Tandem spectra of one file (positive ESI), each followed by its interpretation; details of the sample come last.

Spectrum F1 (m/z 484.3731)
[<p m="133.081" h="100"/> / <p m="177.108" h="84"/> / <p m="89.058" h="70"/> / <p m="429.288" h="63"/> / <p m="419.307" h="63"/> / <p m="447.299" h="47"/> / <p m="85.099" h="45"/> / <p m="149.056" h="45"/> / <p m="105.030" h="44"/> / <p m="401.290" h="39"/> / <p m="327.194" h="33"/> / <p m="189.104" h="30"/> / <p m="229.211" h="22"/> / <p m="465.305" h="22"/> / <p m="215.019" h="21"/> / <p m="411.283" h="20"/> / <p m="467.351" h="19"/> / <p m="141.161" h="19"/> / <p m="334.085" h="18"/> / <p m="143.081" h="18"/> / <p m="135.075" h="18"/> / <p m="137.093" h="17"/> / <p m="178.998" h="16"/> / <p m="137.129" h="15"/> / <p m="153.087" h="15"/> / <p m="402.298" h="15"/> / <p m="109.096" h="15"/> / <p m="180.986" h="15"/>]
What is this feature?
Neutral losses: NH3 to 467.351. Low-mass fragments fit 89.058 C4H9O2+. Possible markers: 89.058 (polyethylene glycol unit). RT 6.4 min.

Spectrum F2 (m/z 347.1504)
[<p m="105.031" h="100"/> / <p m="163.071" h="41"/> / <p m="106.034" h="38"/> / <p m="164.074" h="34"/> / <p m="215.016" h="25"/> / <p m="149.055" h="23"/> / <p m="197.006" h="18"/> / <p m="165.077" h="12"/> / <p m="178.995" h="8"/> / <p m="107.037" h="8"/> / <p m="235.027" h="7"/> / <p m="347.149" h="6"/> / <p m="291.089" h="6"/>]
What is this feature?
Ion formula probably C19H23O6+. The call may need more than this one scan. Much of the strong signal is not assigned to this ion. RT 6.6 min.

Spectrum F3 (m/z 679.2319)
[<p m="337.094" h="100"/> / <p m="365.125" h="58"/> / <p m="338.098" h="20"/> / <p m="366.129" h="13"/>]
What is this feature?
Formula candidates: C43H35O8+ (score 0.11, explains 93%). RT 6.6 min.

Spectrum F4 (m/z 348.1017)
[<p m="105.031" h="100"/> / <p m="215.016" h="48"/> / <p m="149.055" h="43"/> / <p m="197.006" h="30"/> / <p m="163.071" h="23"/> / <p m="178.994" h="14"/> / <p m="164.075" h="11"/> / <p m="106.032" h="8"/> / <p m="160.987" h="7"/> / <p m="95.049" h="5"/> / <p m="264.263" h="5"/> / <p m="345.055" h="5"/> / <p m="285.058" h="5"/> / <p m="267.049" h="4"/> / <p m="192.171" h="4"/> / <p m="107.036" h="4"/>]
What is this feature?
Formula candidates: C16H18N3O4S+ (score 0.70, explains 84%). Top candidate: [M+H]+ of C16H17N3O4S. If C16H18N3O4S+: main product ions: 215.016 C12H7O2S+, 163.071 C5H11N2O4+, 149.055 C4H9N2O4+, 105.031 C2H5N2O3+. RT 6.6 min.

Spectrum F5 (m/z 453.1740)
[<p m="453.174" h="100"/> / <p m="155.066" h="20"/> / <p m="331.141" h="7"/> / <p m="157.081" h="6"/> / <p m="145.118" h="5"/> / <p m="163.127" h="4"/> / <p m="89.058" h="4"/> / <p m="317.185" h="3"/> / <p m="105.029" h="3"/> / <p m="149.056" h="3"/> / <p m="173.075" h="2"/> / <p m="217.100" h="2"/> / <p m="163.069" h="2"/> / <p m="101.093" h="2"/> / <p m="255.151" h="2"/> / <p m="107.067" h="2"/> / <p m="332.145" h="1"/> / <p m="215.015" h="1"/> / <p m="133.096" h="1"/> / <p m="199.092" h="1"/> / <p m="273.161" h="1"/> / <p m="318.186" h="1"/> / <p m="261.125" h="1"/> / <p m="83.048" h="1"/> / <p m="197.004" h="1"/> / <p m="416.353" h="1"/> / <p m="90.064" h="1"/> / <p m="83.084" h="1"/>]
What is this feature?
Low-mass fragments fit 133.096 C5H13N2O2+, 89.058 C4H9O2+. Possible markers: 89.058 (polyethylene glycol unit). RT 6.7 min.

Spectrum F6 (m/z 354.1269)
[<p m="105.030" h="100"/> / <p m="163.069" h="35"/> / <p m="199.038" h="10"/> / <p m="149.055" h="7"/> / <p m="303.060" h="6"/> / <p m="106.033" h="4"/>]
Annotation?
Formula candidates: C16H21FN3O3S+ (score 0.21, explains 93%). RT 6.8 min.

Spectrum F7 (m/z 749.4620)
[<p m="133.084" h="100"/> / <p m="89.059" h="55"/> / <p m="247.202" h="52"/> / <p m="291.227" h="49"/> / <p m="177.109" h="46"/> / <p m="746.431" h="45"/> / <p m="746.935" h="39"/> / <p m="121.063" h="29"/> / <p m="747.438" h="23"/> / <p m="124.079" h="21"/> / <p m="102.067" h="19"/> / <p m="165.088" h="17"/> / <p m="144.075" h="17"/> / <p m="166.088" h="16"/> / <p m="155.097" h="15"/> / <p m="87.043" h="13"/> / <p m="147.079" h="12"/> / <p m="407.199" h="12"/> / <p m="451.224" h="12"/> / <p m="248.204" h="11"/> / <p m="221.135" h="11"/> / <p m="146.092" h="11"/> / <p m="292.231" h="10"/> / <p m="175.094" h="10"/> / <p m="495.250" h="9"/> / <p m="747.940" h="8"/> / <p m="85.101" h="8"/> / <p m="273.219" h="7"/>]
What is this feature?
Low-mass fragments fit 89.059 C4H9O2+, 87.043 C4H7O2+, 85.101 C6H13+. Possible markers: 89.059 (polyethylene glycol unit). RT 6.9 min.

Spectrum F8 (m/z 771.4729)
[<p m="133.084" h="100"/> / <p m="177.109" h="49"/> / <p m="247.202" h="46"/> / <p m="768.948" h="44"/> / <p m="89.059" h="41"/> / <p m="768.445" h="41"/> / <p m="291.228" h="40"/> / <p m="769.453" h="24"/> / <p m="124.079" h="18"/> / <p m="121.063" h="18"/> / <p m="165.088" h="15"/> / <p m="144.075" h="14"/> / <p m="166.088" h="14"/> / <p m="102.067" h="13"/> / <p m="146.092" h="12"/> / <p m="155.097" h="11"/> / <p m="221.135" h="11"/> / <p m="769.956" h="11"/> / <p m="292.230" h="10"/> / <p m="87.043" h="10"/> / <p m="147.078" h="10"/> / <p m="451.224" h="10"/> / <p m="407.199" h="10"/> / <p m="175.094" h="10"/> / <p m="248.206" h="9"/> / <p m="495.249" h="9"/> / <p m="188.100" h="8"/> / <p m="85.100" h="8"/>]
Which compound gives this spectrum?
Low-mass fragments fit 89.059 C4H9O2+, 87.043 C4H7O2+, 85.100 C6H13+. Possible markers: 89.059 (polyethylene glycol unit). RT 6.9 min.

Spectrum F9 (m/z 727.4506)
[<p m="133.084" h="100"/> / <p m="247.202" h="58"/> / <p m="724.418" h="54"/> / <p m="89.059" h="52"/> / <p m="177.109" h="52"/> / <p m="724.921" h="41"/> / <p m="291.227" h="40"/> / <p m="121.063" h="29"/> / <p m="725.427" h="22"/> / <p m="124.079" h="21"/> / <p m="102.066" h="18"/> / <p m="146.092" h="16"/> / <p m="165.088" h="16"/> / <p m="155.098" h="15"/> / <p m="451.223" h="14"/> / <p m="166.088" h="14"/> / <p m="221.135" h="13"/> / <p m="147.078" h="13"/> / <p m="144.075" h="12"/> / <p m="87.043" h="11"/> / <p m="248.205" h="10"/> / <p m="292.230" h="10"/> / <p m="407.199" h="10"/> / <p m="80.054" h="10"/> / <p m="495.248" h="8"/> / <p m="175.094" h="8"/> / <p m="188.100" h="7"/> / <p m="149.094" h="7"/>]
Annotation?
Low-mass fragments fit 89.059 C4H9O2+, 87.043 C4H7O2+. Possible markers: 89.059 (polyethylene glycol unit). RT 6.9 min.

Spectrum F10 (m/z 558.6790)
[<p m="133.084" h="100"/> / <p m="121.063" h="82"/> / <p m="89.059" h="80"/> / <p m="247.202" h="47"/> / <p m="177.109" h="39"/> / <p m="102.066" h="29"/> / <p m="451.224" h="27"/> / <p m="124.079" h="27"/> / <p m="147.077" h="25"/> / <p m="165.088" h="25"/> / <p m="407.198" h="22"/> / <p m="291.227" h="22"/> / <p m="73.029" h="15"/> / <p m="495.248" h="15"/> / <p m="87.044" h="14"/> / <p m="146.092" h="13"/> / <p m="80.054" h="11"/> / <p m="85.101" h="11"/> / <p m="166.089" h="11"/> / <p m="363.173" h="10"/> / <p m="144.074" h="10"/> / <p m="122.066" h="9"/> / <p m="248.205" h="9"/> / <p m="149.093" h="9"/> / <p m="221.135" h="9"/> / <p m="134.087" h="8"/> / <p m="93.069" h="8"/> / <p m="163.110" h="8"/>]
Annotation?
Low-mass fragments fit 89.059 C4H9O2+, 87.044 C4H7O2+, 73.029 C3H5O2+. Possible markers: 89.059 (polyethylene glycol unit). RT 6.9 min.

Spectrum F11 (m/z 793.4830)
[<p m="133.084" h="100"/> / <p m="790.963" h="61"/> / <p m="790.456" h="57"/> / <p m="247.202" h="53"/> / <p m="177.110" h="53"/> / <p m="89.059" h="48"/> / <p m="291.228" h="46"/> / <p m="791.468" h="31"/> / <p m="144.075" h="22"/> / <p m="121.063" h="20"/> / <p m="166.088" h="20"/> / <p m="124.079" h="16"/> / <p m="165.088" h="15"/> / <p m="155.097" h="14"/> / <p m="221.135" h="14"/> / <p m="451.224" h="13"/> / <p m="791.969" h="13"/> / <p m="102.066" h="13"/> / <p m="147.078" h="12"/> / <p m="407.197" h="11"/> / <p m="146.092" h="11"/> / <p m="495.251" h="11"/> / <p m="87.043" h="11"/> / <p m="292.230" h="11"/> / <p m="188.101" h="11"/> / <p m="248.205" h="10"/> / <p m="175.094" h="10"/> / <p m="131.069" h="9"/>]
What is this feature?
Low-mass fragments fit 144.075 C5H10N3O2+, 89.059 C4H9O2+, 87.043 C4H7O2+. Possible markers: 89.059 (polyethylene glycol unit). RT 6.9 min.

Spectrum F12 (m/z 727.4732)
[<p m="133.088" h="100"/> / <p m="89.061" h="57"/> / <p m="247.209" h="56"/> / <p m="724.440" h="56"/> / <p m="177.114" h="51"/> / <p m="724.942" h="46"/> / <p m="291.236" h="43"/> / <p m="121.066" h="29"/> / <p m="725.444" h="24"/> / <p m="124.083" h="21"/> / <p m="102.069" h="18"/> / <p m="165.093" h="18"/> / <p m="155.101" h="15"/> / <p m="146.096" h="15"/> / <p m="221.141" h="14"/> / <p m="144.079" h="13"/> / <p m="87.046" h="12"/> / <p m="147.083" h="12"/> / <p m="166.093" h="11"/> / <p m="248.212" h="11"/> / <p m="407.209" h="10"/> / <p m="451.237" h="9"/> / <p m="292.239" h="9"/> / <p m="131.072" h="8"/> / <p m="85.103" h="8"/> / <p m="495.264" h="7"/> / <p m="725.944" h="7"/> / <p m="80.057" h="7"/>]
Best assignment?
Low-mass fragments fit 89.061 C4H9O2+, 87.046 C4H7O2+, 85.103 C6H13+. Possible markers: 89.061 (polyethylene glycol unit). RT 6.9 min.

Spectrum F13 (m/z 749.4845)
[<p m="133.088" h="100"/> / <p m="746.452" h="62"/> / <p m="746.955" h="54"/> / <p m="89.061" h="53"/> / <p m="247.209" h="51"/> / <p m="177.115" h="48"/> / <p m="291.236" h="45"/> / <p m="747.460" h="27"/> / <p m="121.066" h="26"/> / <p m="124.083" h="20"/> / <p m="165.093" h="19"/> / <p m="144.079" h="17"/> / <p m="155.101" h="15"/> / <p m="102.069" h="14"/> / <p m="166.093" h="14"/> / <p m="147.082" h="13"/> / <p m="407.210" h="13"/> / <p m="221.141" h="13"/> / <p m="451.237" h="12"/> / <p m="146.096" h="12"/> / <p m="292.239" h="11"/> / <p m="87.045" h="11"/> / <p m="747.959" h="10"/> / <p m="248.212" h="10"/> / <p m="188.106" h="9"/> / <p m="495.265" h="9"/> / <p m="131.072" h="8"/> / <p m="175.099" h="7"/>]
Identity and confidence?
Low-mass fragments fit 89.061 C4H9O2+, 87.045 C4H7O2+. Possible markers: 89.061 (polyethylene glycol unit). RT 6.9 min.

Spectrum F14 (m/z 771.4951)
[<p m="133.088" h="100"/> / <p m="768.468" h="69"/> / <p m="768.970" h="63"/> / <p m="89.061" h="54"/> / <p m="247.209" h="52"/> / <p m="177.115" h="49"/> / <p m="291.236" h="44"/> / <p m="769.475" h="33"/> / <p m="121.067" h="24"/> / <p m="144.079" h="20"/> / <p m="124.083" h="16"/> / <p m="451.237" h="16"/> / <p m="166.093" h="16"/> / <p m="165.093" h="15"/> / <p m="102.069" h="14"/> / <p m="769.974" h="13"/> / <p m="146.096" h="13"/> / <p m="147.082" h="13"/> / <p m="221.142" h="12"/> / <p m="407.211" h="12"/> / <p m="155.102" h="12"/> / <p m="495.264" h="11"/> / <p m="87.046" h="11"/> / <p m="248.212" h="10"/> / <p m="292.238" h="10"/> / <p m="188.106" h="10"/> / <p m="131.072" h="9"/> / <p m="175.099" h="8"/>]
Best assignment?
Low-mass fragments fit 89.061 C4H9O2+, 87.046 C4H7O2+. Possible markers: 89.061 (polyethylene glycol unit). RT 7.0 min.

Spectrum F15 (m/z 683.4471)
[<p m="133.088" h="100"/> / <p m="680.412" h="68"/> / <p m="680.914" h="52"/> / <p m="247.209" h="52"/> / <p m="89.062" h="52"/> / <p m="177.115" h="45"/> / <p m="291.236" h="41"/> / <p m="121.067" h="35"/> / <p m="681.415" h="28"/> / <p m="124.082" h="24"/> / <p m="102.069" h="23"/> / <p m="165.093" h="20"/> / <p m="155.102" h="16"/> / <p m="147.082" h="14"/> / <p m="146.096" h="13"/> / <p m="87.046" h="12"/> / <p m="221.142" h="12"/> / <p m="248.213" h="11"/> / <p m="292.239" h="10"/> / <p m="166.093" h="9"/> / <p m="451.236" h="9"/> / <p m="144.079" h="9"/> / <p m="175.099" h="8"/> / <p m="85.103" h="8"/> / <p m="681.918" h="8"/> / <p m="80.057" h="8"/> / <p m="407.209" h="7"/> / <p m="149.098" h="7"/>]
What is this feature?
Low-mass fragments fit 89.062 C4H9O2+, 85.103 C6H13+. Possible markers: 89.062 (polyethylene glycol unit). RT 7.0 min.

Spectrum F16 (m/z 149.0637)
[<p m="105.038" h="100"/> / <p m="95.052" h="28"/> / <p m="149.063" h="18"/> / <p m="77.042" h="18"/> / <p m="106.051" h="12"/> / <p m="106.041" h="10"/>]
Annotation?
Formula candidates: C6H13O2S+ (score 0.19, explains 55%). RT 7.1 min.

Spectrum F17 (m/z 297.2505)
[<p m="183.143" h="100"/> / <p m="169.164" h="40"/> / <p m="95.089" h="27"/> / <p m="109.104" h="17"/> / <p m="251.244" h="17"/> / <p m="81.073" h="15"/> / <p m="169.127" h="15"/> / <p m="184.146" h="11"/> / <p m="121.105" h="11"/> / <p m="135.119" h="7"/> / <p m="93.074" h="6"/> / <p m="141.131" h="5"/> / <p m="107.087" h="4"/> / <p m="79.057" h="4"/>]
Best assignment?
Neutral losses: CH2O2 to 251.244. RT 7.1 min.

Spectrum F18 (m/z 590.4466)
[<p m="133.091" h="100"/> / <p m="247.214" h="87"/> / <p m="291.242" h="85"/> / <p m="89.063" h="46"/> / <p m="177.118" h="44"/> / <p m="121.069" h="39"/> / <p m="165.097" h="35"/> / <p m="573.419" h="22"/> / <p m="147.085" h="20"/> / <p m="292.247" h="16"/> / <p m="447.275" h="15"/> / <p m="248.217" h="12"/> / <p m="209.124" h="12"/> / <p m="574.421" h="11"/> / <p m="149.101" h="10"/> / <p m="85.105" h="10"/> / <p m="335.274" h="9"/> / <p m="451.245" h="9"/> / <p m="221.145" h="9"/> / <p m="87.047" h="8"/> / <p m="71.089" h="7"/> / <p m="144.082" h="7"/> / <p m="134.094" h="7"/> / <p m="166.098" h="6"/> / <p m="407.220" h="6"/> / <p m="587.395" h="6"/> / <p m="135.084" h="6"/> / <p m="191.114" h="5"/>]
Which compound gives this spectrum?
Neutral losses: NH3 to 573.419. Ion formula probably C35H60NO6+. The call may need more than this one scan. (p = 0.62). RT 7.2 min.

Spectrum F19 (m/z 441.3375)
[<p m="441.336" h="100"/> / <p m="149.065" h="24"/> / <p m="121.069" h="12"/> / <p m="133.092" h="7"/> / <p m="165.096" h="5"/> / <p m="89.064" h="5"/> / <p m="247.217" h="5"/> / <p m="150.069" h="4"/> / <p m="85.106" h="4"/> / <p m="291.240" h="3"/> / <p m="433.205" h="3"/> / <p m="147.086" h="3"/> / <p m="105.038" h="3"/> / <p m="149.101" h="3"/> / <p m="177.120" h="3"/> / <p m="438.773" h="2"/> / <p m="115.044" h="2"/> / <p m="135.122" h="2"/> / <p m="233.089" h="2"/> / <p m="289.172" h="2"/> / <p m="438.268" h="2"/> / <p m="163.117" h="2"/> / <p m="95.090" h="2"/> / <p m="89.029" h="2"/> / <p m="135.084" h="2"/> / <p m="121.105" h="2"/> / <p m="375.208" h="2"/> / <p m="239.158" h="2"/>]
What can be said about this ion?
Ion formula probably C24H45N2O5+. A better scan would help confirm this. RT 7.2 min.

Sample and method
Organism: Homo sapiens
Acquired on: maXis
Preparation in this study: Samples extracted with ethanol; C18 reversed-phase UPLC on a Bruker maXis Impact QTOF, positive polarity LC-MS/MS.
Material: oral cavity swab
Clinical group: healthy late preterm infant
Method: C18 RP-UPLC maXis Impact positive mode
